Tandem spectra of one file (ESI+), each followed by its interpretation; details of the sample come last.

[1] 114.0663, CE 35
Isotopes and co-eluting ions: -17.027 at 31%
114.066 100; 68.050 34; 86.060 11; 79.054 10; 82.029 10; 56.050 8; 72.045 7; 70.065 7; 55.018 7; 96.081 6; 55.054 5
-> Likely formula C4H7N3O ([M+H]+, ion C4H8N3O+). Elutes at 8.6 min.

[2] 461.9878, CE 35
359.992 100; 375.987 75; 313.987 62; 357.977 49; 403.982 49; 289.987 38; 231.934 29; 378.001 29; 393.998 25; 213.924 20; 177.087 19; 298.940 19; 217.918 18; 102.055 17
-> Likely inorganic or metal-containing ion. Elutes at 8.6 min.

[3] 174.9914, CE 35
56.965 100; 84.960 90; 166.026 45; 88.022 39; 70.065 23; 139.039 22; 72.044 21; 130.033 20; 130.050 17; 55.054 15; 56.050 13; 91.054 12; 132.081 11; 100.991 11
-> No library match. No confident formula. The spectrum may be mixed. Elutes at 8.6 min.

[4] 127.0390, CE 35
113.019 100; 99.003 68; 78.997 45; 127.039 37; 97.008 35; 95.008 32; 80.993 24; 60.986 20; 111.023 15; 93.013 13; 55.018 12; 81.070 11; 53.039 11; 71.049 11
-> Ion formula probably C6H7O3+. Much of the strong signal is not assigned to this ion. The spectrum may be mixed. Elutes at 8.6 min.

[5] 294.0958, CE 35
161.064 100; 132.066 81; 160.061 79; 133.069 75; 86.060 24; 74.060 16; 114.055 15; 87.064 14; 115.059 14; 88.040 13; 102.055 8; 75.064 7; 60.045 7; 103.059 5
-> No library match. No confident formula. By mass alone: 160.061 C6H10NO4+, 132.066 C5H10NO3+, 114.055 C5H8NO2+, 102.055 C4H8NO2+, 88.040 C3H6NO2+, 86.060 C4H8NO+, 74.060 C3H8NO+, 60.045 C2H6NO+. The spectrum may be mixed. Elutes at 8.6 min.

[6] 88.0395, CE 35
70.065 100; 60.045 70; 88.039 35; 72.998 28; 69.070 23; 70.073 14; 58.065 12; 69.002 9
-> Ion formula probably C3H6NO2+. Possibly formed in the source. Elutes at 8.6 min.

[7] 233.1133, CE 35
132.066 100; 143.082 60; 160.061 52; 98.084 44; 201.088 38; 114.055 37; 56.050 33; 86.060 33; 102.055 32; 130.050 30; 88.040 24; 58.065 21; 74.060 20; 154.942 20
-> Ion formula probably C9H17N2O5+. Elutes at 8.6 min.
Peaks: 201.088 C8H13N2O4+ (CH4O lost); 160.061 C6H10NO4+ (C3H7NO lost); 143.082 C6H11N2O2+ (C3H6O3 lost); 132.066 C5H10NO3+ (C4H7NO2 lost); 130.050 C5H8NO3+ (C4H9NO2 lost); 114.055 C5H8NO2+ (C4H9NO3 lost); 102.055 C4H8NO2+ (C5H9NO3 lost); 88.040 C3H6NO2+ (C6H11NO3 lost); 86.060 C4H8NO+ (C5H9NO4 lost); 74.060 C3H8NO+ (C6H9NO4 lost); 58.065 C3H8N+ (C6H9NO5 lost); 56.050 C3H6N+ (C6H11NO5 lost)

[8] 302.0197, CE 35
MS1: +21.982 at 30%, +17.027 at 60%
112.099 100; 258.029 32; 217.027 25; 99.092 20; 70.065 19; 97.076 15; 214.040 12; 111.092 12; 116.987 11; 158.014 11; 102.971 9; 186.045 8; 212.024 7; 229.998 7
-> Likely iron adduct ion: FeC9H14N2O6+. Elutes at 8.6 min.

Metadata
MS platform: Thermo Orbitrap ID-X tribrid
Study design: Plasma metabolomics of adult COVID-19 patients to find metabolite changes linked to disease severity (non-severe outpatients versus severe hospitalized patients).
Run type: pooled QC
Sample: chromatography: Reversed phase; Thermo Accucore C18 (100 2.1mm, 2.6um); material: Blood (plasma)
Project: Metabolomics of COVID patients
